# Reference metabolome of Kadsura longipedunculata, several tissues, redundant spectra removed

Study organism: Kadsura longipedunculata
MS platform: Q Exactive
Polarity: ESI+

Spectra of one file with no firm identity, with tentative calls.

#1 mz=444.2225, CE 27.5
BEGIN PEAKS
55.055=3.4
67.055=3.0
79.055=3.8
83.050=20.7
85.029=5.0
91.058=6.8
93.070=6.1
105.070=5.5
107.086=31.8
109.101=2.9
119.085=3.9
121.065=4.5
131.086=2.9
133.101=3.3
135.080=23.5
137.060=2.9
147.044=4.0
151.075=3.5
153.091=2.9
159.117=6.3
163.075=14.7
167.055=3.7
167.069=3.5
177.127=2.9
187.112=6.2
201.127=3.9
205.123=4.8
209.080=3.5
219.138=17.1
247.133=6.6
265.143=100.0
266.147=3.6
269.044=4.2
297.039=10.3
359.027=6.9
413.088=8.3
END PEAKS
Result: Main product ions: 265.143 C15H21O4+, 107.086 C8H11+. Ion C21H34NO9+, likely [M+NH4]+ of C21H30O9; structure open. Confidence 0.80.
Candidates for C21H30O9 [M+NH4]+, with the chance of each: CC(C=CC1=C(C)C(O)C(C)(C)CC1=O)=CC(=O)OC1OC(CO)C(O)C(O)C1O: 22% | C=C1CC(O)C2C(C)C(=O)OC2C2C(C)=C(OC3OC(CO)C(O)C(O)C3O)CC12: 8% | C=C1C(=O)OC2C1CCC1(C)C(OC3OC(CO)C(O)C(O)C3O)CCC(C=O)C21: 6% | not listed: 64%

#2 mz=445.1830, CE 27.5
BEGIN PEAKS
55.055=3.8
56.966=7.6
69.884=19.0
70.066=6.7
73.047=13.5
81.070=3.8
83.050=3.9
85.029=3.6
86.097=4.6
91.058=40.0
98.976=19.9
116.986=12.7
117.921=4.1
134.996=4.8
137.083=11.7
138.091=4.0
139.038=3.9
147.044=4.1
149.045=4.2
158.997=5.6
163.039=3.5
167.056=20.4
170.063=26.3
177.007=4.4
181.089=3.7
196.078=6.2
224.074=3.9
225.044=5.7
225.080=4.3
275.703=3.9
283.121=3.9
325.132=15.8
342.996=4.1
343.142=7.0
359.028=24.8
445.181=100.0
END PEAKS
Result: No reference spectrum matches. Formula: undetermined. Fragments with one fitting formula: 149.045 C5H9O5+, 138.091 C8H12NO+, 86.097 C5H12N+, 85.029 C4H5O2+, 81.070 C6H9+.

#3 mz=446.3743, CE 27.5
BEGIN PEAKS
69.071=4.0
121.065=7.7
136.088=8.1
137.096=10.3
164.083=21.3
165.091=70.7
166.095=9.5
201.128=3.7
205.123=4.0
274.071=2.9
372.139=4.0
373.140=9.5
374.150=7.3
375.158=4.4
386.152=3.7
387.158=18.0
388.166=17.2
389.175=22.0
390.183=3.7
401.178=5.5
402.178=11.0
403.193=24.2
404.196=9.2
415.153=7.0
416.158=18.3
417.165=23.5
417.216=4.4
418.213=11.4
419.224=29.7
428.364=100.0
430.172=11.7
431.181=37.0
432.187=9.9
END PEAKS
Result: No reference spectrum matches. Formula: undetermined. Mass differences fit H2O to 428.364. Fragments with one fitting formula: 121.065 C8H9O+.

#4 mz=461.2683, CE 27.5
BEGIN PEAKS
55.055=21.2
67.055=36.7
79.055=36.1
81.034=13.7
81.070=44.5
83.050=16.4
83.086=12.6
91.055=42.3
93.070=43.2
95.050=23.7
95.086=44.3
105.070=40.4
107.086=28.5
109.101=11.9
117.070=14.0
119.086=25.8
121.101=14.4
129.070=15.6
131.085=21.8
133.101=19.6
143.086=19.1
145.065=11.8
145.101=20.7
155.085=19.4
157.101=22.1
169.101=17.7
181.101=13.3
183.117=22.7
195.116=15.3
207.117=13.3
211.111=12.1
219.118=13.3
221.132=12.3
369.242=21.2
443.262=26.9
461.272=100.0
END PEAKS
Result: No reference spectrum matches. Formula: undetermined. Fragments with one fitting formula: 105.070 C8H9+, 95.086 C7H11+, 93.070 C7H9+, 91.055 C7H7+, 79.055 C6H7+.

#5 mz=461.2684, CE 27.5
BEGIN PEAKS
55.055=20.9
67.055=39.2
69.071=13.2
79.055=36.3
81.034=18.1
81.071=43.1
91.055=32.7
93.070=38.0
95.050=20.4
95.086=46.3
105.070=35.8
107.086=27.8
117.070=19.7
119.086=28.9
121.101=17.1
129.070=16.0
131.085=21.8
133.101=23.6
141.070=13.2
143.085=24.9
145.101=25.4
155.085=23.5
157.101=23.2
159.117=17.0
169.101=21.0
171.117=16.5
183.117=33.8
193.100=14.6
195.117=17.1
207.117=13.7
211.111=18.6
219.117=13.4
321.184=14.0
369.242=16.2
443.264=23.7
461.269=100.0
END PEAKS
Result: Peaks explained: 95.086 C7H11+, 93.070 C7H9+, 81.071 C6H9+, 67.055 C5H7+. Best ion formula, uncertain: C30H37O4+. Confidence 0.76.

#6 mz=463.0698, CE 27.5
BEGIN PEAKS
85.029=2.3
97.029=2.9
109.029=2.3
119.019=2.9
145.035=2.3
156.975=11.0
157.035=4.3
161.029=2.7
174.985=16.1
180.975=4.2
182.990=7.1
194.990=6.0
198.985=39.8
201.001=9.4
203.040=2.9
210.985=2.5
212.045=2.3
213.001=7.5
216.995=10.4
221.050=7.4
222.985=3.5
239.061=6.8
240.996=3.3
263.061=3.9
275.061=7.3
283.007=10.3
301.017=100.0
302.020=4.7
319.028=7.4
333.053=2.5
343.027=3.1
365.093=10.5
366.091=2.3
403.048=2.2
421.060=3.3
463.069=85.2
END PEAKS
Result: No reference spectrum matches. Ranked ion formulas (unconfirmed): C19H21ClN2NaO6S+ (100% of fragment height). Mass differences fit H3PO4 to 365.093, C6H10O5 to 301.017, C6H12O6 to 283.007.

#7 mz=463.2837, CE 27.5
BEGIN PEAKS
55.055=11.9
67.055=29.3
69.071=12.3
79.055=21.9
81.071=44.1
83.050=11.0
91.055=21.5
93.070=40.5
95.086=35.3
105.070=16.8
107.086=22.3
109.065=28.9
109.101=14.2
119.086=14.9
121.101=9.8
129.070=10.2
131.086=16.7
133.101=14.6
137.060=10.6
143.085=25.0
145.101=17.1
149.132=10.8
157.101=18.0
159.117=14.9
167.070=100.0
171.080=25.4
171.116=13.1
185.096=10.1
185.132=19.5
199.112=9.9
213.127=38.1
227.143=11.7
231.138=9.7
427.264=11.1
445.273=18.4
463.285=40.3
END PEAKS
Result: Assigned ions: 167.070 C9H11O3+, 81.071 C6H9+. Best ion formula, uncertain: C30H39O4+. Confidence 0.77.

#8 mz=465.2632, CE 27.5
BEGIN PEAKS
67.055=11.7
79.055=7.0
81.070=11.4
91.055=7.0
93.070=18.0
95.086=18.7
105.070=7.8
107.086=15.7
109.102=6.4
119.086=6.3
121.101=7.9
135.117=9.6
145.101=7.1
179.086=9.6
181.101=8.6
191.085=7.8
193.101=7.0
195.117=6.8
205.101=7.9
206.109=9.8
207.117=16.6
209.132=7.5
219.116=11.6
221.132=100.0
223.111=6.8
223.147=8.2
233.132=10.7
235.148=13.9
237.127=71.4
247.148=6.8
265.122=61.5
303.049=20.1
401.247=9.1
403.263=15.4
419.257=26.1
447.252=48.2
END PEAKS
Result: Main product ions: 447.252 C29H35O4+, 419.257 C28H35O3+, 265.122 C18H17O2+, 237.127 C17H17O+, 221.132 C17H17+, 95.086 C7H11+. Best ion formula, uncertain: C29H37O5+. Confidence 0.88.
